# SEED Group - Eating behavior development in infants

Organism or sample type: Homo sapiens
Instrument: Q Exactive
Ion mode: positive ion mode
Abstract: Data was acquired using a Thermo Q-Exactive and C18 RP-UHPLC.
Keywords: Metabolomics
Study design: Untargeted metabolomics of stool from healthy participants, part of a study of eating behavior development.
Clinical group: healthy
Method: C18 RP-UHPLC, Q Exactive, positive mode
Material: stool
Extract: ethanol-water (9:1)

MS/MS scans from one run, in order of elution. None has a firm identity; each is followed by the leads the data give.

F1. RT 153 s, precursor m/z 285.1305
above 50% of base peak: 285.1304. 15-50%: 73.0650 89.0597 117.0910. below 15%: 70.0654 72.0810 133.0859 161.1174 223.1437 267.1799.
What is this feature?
Small ions: 161.1174 C8H17O3+, 117.0910 C6H13O2+, 89.0597 C4H9O2+, 73.0650 C4H9O+, 72.0810 C4H10N+, 70.0654 C4H8N+. Often a marker: 89.0597 (polyethylene glycol unit), 70.0654 (proline immonium); isomers are possible.

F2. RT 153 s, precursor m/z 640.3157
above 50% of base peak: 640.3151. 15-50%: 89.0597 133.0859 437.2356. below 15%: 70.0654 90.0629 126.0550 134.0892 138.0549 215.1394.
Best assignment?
Likely formula C26H51NO15 ([M+Na]+, ion C26H51NNaO15+). This ion alone may not settle the call. Confidence 0.78.
Annotated peaks: 70.0654 C4H8N+; 89.0597 C4H9O2+; 126.0550 C6H8NO2+; 138.0549 C7H8NO2+; 437.2356 C18H38NaO10+; 640.3151 C26H51NNaO15+ precursor

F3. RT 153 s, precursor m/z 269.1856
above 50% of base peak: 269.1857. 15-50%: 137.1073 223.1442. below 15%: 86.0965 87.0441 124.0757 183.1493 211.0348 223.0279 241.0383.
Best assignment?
Best ion formula, uncertain: C14H25N2O3+. Confidence 0.65.
Annotated peaks: 86.0965 C5H12N+; 87.0441 C4H7O2+; 124.0757 C7H10NO+; 137.1073 C8H13N2+; 183.1493 C10H19N2O+ (C4H6O2 lost); 223.1442 C12H19N2O2+ (C2H6O lost); 269.1857 C14H25N2O3+ precursor

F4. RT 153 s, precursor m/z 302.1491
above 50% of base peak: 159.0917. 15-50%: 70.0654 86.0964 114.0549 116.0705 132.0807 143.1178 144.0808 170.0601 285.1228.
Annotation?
Likely trp-pro, NC(Cc1c[nH]c2ccccc12)C(=O)N1CCCC1C(=O)O or a close isomer (C16H19N3O3, [M+H]+). Class: Carboxylic acids and derivatives. Confidence 0.79.
Annotated peaks: 70.0654 C4H8N+; 86.0964 C5H12N+; 114.0549 C5H8NO2+; 116.0705 C5H10NO2+; 132.0807 C9H10N+; 143.1178 C7H15N2O+; 144.0808 C10H10N+; 159.0917 C10H11N2+; 170.0601 C11H8NO+; 285.1228 C16H17N2O3+ (NH3 lost)
Chance of each structure for C16H19N3O3 [M+H]+: trp-pro, NC(Cc1c[nH]c2ccccc12)C(=O)N1CCCC1C(=O)O: 0.79; something else: 0.21

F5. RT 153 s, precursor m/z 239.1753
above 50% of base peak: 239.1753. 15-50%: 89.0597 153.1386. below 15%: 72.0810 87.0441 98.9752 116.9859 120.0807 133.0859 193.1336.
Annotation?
Likely formula C13H22N2O2 ([M+H]+, ion C13H23N2O2+). Confidence 0.79.
Annotated peaks: 72.0810 C4H10N+; 87.0441 C4H7O2+; 120.0807 C8H10N+; 153.1386 C9H17N2+ (C4H6O2 lost); 193.1336 C11H17N2O+ (C2H6O lost); 239.1753 C13H23N2O2+ precursor

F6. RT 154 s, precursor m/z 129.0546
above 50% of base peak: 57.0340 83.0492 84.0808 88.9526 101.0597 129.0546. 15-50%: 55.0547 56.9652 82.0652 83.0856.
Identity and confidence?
Neutral losses: CO to 101.0597, CH2O2 to 83.0492, C2H2O3 to 55.0547. Small ions: 101.0597 C5H9O2+, 83.0492 C5H7O+, 57.0340 C3H5O+, 55.0547 C4H7+.

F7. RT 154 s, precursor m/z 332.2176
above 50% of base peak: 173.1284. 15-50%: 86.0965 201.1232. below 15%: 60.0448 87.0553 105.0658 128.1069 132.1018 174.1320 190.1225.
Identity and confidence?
[M+H]+ of C15H29N3O5; a weak lead is Ser-Ile-Leu, CCC(C)C(NC(=O)C(N)CO)C(=O)NC(CC(C)C)C(=O)O or something close to it. Class: Carboxylic acids and derivatives. Confidence 0.51.
Annotated peaks: 60.0448 C2H6NO+; 86.0965 C5H12N+; 87.0553 C3H7N2O+; 128.1069 C7H14NO+; 132.1018 C6H14NO2+; 173.1284 C8H17N2O2+; 190.1225 C12H16NO+; 201.1232 C9H17N2O3+
Chance of each structure for C15H29N3O5 [M+H]+: Ser-Ile-Ile, CCC(C)C(NC(=O)C(NC(=O)C(N)CO)C(C)CC)C(=O)O: 0.16; Ser-Ile-Leu, CCC(C)C(NC(=O)C(N)CO)C(=O)NC(CC(C)C)C(=O)O: 0.10; Ser-Leu-Leu, CC(C)CC(NC(=O)C(CC(C)C)NC(=O)C(N)CO)C(=O)O: 0.04; Ser-Leu-Ile, CCC(C)C(NC(=O)C(CC(C)C)NC(=O)C(N)CO)C(=O)O: 0.04; something else: 0.66

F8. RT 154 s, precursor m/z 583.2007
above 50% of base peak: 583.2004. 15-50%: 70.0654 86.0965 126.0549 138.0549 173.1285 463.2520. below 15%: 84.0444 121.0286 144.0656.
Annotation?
Small ions: 173.1285 C8H17N2O2+, 144.0656 C6H10NO3+, 138.0549 C7H8NO2+, 126.0549 C6H8NO2+, 86.0965 C5H12N+, 84.0444 C4H6NO+, 70.0654 C4H8N+. Often a marker: 86.0965 (leucine or isoleucine immonium), 84.0444 (glutamate or glutamine fragment), 70.0654 (proline immonium); isomers are possible.

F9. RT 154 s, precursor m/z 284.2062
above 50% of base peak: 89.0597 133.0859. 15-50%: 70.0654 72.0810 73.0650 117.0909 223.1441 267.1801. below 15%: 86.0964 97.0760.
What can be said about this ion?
[M+NH4]+ of C12H26O6; best candidate, uncertain: 3,6,9,12,15-Pentaoxaheptadecan-1-ol, CCOCCOCCOCCOCCOCCO. Class: Organooxygen compounds. Confidence 0.57.
Annotated peaks: 73.0650 C4H9O+; 89.0597 C4H9O2+; 117.0909 C6H13O2+; 267.1801 C12H27O6+ (NH3 lost)
Chance of each structure for C12H26O6 [M+NH4]+: 3,6,9,12,15-Pentaoxaheptadecan-1-ol, CCOCCOCCOCCOCCOCCO: 0.57; something else: 0.43

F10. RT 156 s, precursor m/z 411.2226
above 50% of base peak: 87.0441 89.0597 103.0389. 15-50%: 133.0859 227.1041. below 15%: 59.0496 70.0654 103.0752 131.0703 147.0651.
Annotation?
Likely formula C18H34O10 ([M+H]+, ion C18H35O10+). Confidence 0.90.
Annotated peaks: 59.0496 C3H7O+; 87.0441 C4H7O2+; 89.0597 C4H9O2+; 103.0389 C4H7O3+; 103.0752 C5H11O2+; 131.0703 C6H11O3+; 147.0651 C6H11O4+
Chance of each structure for C18H34O10 [M+H]+: O=C1COCCOCCOCCOCCOCCOCCOCCOCCO1 (in silico): 0.15; something else: 0.85

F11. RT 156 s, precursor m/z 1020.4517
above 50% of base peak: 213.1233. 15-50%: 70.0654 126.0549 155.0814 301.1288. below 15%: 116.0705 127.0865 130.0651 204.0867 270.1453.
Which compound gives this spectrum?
Best ion formula, uncertain: C45H66N9O18+. Confidence 0.51.
Annotated peaks: 70.0654 C4H8N+; 116.0705 C5H10NO2+; 126.0549 C6H8NO2+; 127.0865 C6H11N2O+; 130.0651 C9H8N+; 155.0814 C7H11N2O2+; 204.0867 C8H14NO5+; 213.1233 C10H17N2O3+

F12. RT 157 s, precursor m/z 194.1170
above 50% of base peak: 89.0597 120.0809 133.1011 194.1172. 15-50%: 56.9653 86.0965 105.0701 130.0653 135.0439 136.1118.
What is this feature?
Likely formula C11H15NO2 ([M+H]+, ion C11H16NO2+). Confidence 0.72.
Annotated peaks: 86.0965 C5H12N+; 105.0701 C8H9+ (C3H7NO2 lost); 120.0809 C8H10N+ (C3H6O2 lost); 130.0653 C9H8N+ (C2H8O2 lost); 135.0439 C8H7O2+ (C3H9N lost); 136.1118 C9H14N+ (C2H2O2 lost); 194.1172 C11H16NO2+ precursor
Chance of each structure for C11H15NO2 [M+H]+: N-[2-(4-hydroxyphenyl)ethyl]propanamide, CCC(=O)NCCc1ccc(O)cc1: 0.05; (4-propan-2-ylphenyl)methyl carbamate, CC(C)c1ccc(COC(N)=O)cc1: 0.05; something else: 0.90

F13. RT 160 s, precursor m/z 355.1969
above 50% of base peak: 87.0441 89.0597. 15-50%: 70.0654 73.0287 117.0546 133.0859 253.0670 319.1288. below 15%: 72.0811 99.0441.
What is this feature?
Small ions: 117.0546 C5H9O3+, 99.0441 C5H7O2+, 89.0597 C4H9O2+, 87.0441 C4H7O2+, 73.0287 C3H5O2+, 72.0811 C4H10N+, 70.0654 C4H8N+. Often a marker: 89.0597 (polyethylene glycol unit), 70.0654 (proline immonium); isomers are possible. Tentative formulas, best first: C16H27N4O5+ 0.19.

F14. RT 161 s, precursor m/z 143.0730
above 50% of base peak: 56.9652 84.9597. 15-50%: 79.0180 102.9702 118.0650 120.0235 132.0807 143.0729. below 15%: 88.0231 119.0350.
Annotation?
No annotation.

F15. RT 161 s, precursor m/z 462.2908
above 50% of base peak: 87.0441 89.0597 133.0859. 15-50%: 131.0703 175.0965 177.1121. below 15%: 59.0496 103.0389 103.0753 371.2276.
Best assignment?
[M+NH4]+ of C19H40O11; a weak lead is OCCOCCOCCOCCOCCOCCOCCOCCOCCOCO or something close to it. Confidence 0.51.
Annotated peaks: 59.0496 C3H7O+; 87.0441 C4H7O2+; 89.0597 C4H9O2+; 103.0389 C4H7O3+; 103.0753 C5H11O2+; 131.0703 C6H11O3+; 175.0965 C8H15O4+; 177.1121 C8H17O4+; 371.2276 C16H35O9+ (C3H9NO2 lost)

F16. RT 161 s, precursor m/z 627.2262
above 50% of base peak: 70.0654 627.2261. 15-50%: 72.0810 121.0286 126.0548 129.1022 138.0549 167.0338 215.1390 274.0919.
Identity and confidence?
Small ions: 138.0549 C7H8NO2+, 129.1022 C6H13N2O+, 126.0548 C6H8NO2+, 72.0810 C4H10N+, 70.0654 C4H8N+. Often a marker: 70.0654 (proline immonium); isomers are possible.

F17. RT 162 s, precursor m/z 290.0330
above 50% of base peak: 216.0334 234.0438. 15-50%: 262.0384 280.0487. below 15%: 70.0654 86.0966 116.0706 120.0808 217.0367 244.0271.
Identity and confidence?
Reads as calcium adduct ion (CaC12H12NO5+). Confidence 0.55.

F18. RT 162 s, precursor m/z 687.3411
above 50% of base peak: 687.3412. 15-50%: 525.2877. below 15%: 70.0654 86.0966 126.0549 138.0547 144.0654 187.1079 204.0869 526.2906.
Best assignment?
Neutral losses: C6H10O5 to 525.2877. Small ions: 144.0654 C6H10NO3+, 126.0549 C6H8NO2+, 86.0966 C5H12N+, 70.0654 C4H8N+. Often a marker: 70.0654 (proline immonium); isomers are possible.

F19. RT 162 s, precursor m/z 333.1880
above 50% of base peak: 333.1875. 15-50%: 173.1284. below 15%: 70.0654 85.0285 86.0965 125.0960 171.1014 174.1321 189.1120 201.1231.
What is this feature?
Small ions: 173.1284 C8H17N2O2+, 125.0960 C8H13O+, 86.0965 C5H12N+, 85.0285 C4H5O2+, 70.0654 C4H8N+. Often a marker: 86.0965 (leucine or isoleucine immonium); isomers are possible. Tentative formulas, best first: C12H25N6O5+ 0.10.

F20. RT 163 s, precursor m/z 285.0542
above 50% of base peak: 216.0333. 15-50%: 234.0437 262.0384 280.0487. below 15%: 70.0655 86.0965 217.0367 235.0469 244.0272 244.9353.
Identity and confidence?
Reads as calcium adduct ion (CaC13H13N2O3+). Confidence 0.75.

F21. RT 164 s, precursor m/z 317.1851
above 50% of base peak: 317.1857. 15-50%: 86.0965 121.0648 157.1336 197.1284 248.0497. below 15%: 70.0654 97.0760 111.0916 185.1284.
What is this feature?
Best ion formula, uncertain: C18H25N2O3+. Confidence 0.51.
Annotated peaks: 70.0654 C4H8N+; 86.0965 C5H12N+; 97.0760 C5H9N2+; 111.0916 C6H11N2+; 121.0648 C8H9O+; 157.1336 C8H17N2O+; 185.1284 C9H17N2O2+; 197.1284 C10H17N2O2+; 317.1857 C18H25N2O3+ precursor

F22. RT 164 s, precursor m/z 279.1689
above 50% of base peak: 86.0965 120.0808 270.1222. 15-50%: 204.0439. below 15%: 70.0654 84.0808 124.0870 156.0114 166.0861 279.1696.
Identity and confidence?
[M+H]+ of C15H22N2O3; a weak lead is H-Leu-Phe-OH, CC(C)CC(N)C(=O)NC(Cc1ccccc1)C(=O)O or something close to it. Class: Carboxylic acids and derivatives. Confidence 0.58.
Annotated peaks: 70.0654 C4H8N+; 84.0808 C5H10N+; 86.0965 C5H12N+; 120.0808 C8H10N+; 166.0861 C9H12NO2+; 279.1696 C15H23N2O3+ precursor
Chance of each structure for C15H22N2O3 [M+H]+: H-Leu-Phe-OH, CC(C)CC(N)C(=O)NC(Cc1ccccc1)C(=O)O: 0.09; H-Phe-Leu-OH, CC(C)CC(NC(=O)C(N)Cc1ccccc1)C(=O)O: 0.06; H-Ile-Phe, CCC(C)C(N)C(=O)NC(Cc1ccccc1)C(=O)O: 0.05; something else: 0.80

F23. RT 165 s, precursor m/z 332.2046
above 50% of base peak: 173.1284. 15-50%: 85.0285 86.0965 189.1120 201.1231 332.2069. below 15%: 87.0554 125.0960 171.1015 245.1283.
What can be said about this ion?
Best ion formula, uncertain: C16H30NO6+.

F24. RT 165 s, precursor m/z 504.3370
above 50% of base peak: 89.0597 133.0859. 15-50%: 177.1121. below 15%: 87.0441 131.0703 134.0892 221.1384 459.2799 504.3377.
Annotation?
[M+NH4]+ of C22H46O11; best candidate, uncertain: CCOCCOCCOCCOCCOCCOCCOCCOCCOCCOCCO. Class: Organooxygen compounds. Confidence 0.64.
Annotated peaks: 87.0441 C4H7O2+; 89.0597 C4H9O2+; 177.1121 C8H17O4+; 459.2799 C20H43O11+ (C2H7N lost); 504.3377 C22H50NO11+ precursor
Chance of each structure for C22H46O11 [M+NH4]+: CCOCCOCCOCCOCCOCCOCCOCCOCCOCCOCCO: 0.64; OCCOCCOCCOCCOCCCCOCCOCCOCCOCCOCCO: 0.03; something else: 0.33

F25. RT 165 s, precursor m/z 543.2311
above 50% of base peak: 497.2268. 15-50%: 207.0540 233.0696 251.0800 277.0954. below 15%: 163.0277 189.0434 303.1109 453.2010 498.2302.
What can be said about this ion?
Best ion formula, uncertain: C26H36N2NaO9+. This ion alone may not settle the call. Confidence 0.64.
Annotated peaks: 251.0800 C13H12N2NaO2+; 277.0954 C15H14N2NaO2+; 303.1109 C17H16N2NaO2+; 497.2268 C25H34N2NaO7+ (CH2O2 lost)

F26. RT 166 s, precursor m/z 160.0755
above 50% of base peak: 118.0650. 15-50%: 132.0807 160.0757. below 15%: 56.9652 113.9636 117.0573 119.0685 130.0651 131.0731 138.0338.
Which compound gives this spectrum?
[M+H]+ of C10H9NO, probably Indole-3-acetaldehyde, O=CCc1c[nH]c2ccccc12. Class: Indoles and derivatives. Confidence 0.76.
Annotated peaks: 118.0650 C8H8N+ (C2H2O lost); 132.0807 C9H10N+ (CO lost); 160.0757 C10H10NO+ precursor
Chance of each structure for C10H9NO [M+H]+: Indole-3-acetaldehyde, O=CCc1c[nH]c2ccccc12: 0.76; something else: 0.24

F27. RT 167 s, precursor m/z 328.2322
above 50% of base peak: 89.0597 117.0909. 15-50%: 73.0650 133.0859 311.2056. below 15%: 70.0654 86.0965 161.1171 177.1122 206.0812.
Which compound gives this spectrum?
[M+NH4]+ of C14H30O7; best candidate, uncertain: CCOCCOCCOCCOCCOCCOCCO. Class: Organooxygen compounds. Confidence 0.68.
Annotated peaks: 73.0650 C4H9O+; 89.0597 C4H9O2+; 117.0909 C6H13O2+; 161.1171 C8H17O3+; 177.1122 C8H17O4+; 311.2056 C14H31O7+ (NH3 lost)
Chance of each structure for C14H30O7 [M+NH4]+: CCOCCOCCOCCOCCOCCOCCO: 0.68; something else: 0.32

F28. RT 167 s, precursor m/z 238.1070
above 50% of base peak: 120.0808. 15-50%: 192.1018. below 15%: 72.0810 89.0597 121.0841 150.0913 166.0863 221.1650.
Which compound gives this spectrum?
[M+H]+ of C12H15NO4; best candidate, uncertain: N-lactoyl-phenylalanine, CC(O)C(=O)NC(Cc1ccccc1)C(=O)O. Class: Carboxylic acids and derivatives. Confidence 0.58.
Annotated peaks: 72.0810 C4H10N+; 120.0808 C8H10N+; 166.0863 C9H12NO2+ (C3H4O2 lost); 192.1018 C11H14NO2+ (CH2O2 lost)
Chance of each structure for C12H15NO4 [M+H]+: N-lactoyl-phenylalanine, CC(O)C(=O)NC(Cc1ccccc1)C(=O)O: 0.58; 3-hydroxypropionyl phenylalanine, O=C(CCO)NC(Cc1ccccc1)C(=O)O: 0.07; something else: 0.35

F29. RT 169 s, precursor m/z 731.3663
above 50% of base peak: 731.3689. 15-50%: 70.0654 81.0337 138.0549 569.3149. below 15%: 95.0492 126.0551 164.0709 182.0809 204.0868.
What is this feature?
Neutral losses: C6H10O5 to 569.3149. Small ions: 138.0549 C7H8NO2+, 126.0551 C6H8NO2+, 95.0492 C6H7O+, 81.0337 C5H5O+, 70.0654 C4H8N+. Often a marker: 70.0654 (proline immonium); isomers are possible.

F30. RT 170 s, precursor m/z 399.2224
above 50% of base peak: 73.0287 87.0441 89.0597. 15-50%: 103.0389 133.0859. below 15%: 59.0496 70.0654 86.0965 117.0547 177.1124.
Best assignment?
Small ions: 117.0547 C5H9O3+, 103.0389 C4H7O3+, 89.0597 C4H9O2+, 87.0441 C4H7O2+, 86.0965 C5H12N+, 73.0287 C3H5O2+, 70.0654 C4H8N+, 59.0496 C3H7O+. Often a marker: 89.0597 (polyethylene glycol unit); isomers are possible.
